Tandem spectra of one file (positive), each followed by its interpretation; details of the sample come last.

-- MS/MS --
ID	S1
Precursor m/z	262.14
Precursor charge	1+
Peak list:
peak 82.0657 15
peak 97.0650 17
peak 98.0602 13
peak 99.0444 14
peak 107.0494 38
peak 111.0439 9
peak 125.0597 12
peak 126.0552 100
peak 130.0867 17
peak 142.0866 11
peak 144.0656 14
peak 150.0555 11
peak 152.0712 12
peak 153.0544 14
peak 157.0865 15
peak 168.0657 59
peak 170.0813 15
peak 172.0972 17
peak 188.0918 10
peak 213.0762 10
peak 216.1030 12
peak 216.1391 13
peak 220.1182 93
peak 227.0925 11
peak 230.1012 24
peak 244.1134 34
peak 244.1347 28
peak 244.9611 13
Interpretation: Fragments with one fitting formula: 172.0972 C8H14NO3+, 170.0813 C8H12NO3+, 168.0657 C8H10NO3+, 157.0865 C8H13O3+, 153.0544 C8H9O3+, 152.0712 C8H10NO2+, 144.0656 C6H10NO3+, 142.0866 C7H12NO2+, 130.0867 C6H12NO2+, 126.0552 C6H8NO2+, 125.0597 C7H9O2+, 111.0439 C6H7O2+, 107.0494 C7H7O+, 99.0444 C5H7O2+, 98.0602 C5H8NO+, 97.0650 C6H9O+, 82.0657 C5H8N+. It comes off at 2.6 min.

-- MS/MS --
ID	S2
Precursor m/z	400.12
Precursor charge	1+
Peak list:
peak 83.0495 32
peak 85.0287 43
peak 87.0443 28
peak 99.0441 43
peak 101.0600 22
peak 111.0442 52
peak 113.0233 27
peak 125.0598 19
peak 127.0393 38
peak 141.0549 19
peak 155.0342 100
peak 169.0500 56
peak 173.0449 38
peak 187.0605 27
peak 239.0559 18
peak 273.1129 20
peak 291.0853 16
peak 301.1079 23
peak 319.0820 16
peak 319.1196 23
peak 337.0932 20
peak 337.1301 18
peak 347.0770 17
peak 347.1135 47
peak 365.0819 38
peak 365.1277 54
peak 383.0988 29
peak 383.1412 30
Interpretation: Fragments with one fitting formula: 173.0449 C7H9O5+, 169.0500 C8H9O4+, 155.0342 C7H7O4+, 141.0549 C7H9O3+, 127.0393 C6H7O3+, 125.0598 C7H9O2+, 113.0233 C5H5O3+, 111.0442 C6H7O2+, 101.0600 C5H9O2+, 99.0441 C5H7O2+, 87.0443 C4H7O2+, 85.0287 C4H5O2+, 83.0495 C5H7O+. It comes off at 2.6 min.

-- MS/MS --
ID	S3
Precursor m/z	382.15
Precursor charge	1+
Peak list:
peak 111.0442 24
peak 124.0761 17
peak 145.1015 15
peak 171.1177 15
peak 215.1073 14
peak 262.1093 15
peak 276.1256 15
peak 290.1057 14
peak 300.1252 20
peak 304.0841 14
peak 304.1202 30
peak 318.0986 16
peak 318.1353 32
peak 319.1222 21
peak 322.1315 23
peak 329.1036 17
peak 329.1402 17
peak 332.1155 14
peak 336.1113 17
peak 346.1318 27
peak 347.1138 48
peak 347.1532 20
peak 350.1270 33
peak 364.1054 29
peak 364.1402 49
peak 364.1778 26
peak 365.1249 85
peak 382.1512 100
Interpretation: Fragments with one fitting formula: 145.1015 C11H13+, 124.0761 C7H10NO+, 111.0442 C6H7O2+. It comes off at 3.4 min.

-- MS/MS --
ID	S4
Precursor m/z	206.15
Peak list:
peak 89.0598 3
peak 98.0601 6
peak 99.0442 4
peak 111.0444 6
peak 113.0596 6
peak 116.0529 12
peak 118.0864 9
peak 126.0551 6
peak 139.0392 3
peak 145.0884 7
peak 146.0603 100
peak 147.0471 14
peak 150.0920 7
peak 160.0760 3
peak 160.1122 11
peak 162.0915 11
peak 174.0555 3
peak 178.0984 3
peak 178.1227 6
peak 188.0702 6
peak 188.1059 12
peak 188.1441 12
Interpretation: Fragments with one fitting formula: 118.0864 C5H12NO2+, 98.0601 C5H8NO+. It comes off at 2.0 min.

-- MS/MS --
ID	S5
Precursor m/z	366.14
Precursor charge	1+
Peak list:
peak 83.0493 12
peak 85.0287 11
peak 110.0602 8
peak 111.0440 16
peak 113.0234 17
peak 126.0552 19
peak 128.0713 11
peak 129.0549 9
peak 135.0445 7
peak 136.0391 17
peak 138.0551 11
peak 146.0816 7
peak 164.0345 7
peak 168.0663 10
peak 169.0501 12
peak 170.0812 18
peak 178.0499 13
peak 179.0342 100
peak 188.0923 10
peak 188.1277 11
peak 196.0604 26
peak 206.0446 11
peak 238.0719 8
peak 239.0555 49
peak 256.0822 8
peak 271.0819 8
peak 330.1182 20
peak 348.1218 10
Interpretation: Fragments with one fitting formula: 170.0812 C8H12NO3+, 169.0501 C8H9O4+, 168.0663 C8H10NO3+, 146.0816 C6H12NO3+, 138.0551 C7H8NO2+, 136.0391 C7H6NO2+, 129.0549 C6H9O3+, 128.0713 C6H10NO2+, 126.0552 C6H8NO2+, 113.0234 C5H5O3+, 111.0440 C6H7O2+, 110.0602 C6H8NO+, 85.0287 C4H5O2+, 83.0493 C5H7O+. It comes off at 1.1 min.

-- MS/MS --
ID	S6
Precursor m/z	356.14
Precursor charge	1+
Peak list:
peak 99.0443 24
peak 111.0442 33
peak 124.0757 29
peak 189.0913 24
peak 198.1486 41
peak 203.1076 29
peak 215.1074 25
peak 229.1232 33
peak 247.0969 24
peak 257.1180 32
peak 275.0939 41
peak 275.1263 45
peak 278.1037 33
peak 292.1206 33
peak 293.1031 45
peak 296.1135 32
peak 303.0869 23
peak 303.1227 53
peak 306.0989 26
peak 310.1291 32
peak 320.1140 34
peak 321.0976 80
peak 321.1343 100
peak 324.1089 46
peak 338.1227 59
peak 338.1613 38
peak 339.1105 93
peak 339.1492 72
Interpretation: Fragments with one fitting formula: 124.0757 C7H10NO+, 111.0442 C6H7O2+, 99.0443 C5H7O2+. It comes off at 3.4 min.

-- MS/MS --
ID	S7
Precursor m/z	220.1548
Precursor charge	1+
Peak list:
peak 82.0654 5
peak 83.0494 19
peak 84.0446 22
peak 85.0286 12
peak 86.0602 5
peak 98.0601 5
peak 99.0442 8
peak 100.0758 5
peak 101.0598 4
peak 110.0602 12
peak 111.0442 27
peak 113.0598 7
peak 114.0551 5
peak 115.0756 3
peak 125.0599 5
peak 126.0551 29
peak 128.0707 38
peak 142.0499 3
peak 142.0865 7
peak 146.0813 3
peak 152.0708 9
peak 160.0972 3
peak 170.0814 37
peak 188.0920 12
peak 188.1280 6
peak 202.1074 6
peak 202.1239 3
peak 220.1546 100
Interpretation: Fragments with one fitting formula: 160.0972 C7H14NO3+, 146.0813 C6H12NO3+, 115.0756 C6H11O2+, 101.0598 C5H9O2+, 100.0758 C5H10NO+, 86.0602 C4H8NO+. It comes off at 0.7 min.

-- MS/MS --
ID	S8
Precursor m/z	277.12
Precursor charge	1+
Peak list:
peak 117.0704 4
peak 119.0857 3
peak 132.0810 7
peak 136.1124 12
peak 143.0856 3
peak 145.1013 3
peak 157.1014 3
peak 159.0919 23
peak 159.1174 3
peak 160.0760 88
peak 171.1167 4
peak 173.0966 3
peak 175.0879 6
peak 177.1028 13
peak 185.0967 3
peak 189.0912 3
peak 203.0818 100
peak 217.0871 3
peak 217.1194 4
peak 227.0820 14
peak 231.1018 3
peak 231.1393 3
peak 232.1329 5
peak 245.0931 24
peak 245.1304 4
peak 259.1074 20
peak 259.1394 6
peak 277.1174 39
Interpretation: Fragments with one fitting formula: 159.0919 C10H11N2+, 136.1124 C9H14N+, 132.0810 C9H10N+. Commonly read as 159.0919 (tryptophan immonium), though other structures fit. It comes off at 4.6 min.

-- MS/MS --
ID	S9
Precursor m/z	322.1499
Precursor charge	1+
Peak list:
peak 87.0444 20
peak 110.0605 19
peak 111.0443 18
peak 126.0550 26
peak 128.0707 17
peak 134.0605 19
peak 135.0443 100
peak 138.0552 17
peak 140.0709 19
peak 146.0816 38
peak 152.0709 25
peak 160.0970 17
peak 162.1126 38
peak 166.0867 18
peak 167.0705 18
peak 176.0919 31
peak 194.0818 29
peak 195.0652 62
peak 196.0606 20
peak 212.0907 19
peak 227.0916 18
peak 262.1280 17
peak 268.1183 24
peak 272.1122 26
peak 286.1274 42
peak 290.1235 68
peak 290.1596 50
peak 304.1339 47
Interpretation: Fragments with one fitting formula: 162.1126 C7H16NO3+, 160.0970 C7H14NO3+, 146.0816 C6H12NO3+, 140.0709 C7H10NO2+, 128.0707 C6H10NO2+, 126.0550 C6H8NO2+, 111.0443 C6H7O2+, 110.0605 C6H8NO+, 87.0444 C4H7O2+. It comes off at 1.0 min.

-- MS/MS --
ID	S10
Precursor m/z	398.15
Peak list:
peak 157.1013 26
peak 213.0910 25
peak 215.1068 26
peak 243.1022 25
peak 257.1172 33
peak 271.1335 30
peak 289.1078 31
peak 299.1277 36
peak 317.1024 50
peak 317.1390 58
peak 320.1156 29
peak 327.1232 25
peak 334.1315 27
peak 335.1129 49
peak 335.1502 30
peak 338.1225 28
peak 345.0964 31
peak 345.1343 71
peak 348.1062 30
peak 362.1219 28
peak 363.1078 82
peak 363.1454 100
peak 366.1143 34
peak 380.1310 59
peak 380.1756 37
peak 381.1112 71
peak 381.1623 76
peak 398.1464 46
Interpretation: Fragments with one fitting formula: 157.1013 C12H13+. It comes off at 3.9 min.

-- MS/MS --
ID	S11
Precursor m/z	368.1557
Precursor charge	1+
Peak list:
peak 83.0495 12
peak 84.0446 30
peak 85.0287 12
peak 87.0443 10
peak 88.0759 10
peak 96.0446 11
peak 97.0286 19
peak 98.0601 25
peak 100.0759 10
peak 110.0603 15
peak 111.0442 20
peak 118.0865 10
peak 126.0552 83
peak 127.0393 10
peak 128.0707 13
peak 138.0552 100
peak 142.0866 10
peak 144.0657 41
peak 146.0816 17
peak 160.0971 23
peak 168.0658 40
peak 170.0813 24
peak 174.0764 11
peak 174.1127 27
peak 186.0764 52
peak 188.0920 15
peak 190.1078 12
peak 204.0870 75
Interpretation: Fragments with one fitting formula: 174.1127 C8H16NO3+, 174.0764 C7H12NO4+, 170.0813 C8H12NO3+, 168.0658 C8H10NO3+, 160.0971 C7H14NO3+, 146.0816 C6H12NO3+, 144.0657 C6H10NO3+, 142.0866 C7H12NO2+, 138.0552 C7H8NO2+, 128.0707 C6H10NO2+, 127.0393 C6H7O3+, 126.0552 C6H8NO2+, 118.0865 C5H12NO2+, 111.0442 C6H7O2+, 110.0603 C6H8NO+, 100.0759 C5H10NO+, 98.0601 C5H8NO+, 97.0286 C5H5O2+, 96.0446 C5H6NO+, 88.0759 C4H10NO+, 87.0443 C4H7O2+, 85.0287 C4H5O2+, 84.0446 C4H6NO+, 83.0495 C5H7O+. Commonly read as 84.0446 (glutamate or glutamine fragment), though other structures fit. It comes off at 0.9 min.

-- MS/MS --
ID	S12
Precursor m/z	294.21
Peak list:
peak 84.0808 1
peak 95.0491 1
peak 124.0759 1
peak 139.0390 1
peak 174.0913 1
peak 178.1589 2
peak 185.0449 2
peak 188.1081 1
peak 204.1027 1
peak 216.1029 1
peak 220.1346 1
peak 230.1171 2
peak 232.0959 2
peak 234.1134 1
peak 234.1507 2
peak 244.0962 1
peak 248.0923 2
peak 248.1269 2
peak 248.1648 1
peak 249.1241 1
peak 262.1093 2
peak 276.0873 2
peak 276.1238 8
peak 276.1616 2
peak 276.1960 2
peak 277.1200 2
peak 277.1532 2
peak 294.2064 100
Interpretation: Fragments with one fitting formula: 84.0808 C5H10N+. It comes off at 3.0 min.

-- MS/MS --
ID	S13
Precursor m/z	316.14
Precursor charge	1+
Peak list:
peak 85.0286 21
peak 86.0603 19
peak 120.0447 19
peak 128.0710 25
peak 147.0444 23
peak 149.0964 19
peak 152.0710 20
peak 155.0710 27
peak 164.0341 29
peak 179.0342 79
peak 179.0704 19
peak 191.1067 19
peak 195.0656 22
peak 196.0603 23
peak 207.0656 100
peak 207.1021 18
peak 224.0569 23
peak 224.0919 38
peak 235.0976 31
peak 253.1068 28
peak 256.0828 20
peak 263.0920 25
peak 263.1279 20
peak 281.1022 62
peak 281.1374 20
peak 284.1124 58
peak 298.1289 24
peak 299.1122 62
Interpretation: Fragments with one fitting formula: 155.0710 C8H11O3+, 152.0710 C8H10NO2+, 149.0964 C10H13O+, 128.0710 C6H10NO2+, 86.0603 C4H8NO+, 85.0286 C4H5O2+. It comes off at 3.4 min.

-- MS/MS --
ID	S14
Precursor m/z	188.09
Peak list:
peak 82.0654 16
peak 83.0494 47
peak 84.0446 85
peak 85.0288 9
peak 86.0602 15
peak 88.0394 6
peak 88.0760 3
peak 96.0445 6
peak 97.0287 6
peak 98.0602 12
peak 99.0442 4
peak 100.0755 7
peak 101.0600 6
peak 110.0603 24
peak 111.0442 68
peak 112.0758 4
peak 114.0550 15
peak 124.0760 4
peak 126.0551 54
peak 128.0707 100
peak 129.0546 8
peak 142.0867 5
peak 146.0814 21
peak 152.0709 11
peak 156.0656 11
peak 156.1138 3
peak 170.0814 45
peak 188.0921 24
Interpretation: Fragments with one fitting formula: 170.0814 C8H12NO3+, 156.0656 C7H10NO3+, 146.0814 C6H12NO3+, 129.0546 C6H9O3+, 128.0707 C6H10NO2+, 126.0551 C6H8NO2+, 114.0550 C5H8NO2+, 111.0442 C6H7O2+, 110.0603 C6H8NO+, 100.0755 C5H10NO+, 98.0602 C5H8NO+, 96.0445 C5H6NO+, 88.0394 C3H6NO2+, 86.0602 C4H8NO+, 84.0446 C4H6NO+. Commonly read as 84.0446 (glutamate or glutamine fragment), though other structures fit. It comes off at 1.7 min.

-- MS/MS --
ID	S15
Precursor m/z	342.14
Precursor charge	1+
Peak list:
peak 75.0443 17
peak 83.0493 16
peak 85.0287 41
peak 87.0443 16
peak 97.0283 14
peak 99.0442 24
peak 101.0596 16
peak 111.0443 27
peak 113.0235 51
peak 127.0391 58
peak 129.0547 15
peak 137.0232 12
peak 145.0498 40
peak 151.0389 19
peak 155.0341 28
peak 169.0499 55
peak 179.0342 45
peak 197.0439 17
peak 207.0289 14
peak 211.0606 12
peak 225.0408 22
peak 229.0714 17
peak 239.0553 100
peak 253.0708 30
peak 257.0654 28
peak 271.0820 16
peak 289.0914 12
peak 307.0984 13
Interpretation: Fragments with one fitting formula: 145.0498 C6H9O4+, 129.0547 C6H9O3+, 127.0391 C6H7O3+, 113.0235 C5H5O3+, 111.0443 C6H7O2+, 101.0596 C5H9O2+, 99.0442 C5H7O2+, 97.0283 C5H5O2+, 87.0443 C4H7O2+, 85.0287 C4H5O2+, 83.0493 C5H7O+, 75.0443 C3H7O2+. It comes off at 1.2 min.

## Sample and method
Source given for the study: environmental samples
Instrument: Q Exactive
Extract: solid-phase extraction (PPL)
Setting: coral reef, Moorea
Material: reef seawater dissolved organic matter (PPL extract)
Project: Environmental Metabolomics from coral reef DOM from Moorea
